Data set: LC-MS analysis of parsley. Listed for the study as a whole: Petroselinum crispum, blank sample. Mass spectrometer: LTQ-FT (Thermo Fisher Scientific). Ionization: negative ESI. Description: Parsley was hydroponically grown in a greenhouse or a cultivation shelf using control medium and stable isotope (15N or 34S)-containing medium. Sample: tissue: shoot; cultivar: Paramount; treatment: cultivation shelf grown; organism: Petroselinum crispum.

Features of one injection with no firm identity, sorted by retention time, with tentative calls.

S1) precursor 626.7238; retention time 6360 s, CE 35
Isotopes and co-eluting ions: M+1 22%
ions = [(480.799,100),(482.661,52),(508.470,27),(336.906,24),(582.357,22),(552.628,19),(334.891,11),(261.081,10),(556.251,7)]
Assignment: Likely inorganic or metal-containing ion. Estimated probability 0.65.

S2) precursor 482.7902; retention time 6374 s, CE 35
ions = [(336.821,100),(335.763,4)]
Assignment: Likely inorganic or metal-containing ion. Estimated probability 0.65. The spectrum may be mixed.

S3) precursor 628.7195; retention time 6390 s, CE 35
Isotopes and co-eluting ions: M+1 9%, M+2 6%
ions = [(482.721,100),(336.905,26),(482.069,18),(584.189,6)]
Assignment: Likely inorganic or metal-containing ion. Estimated probability 0.65.

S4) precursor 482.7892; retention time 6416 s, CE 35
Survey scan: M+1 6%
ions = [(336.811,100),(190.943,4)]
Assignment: Likely inorganic or metal-containing ion. Estimated probability 0.65.
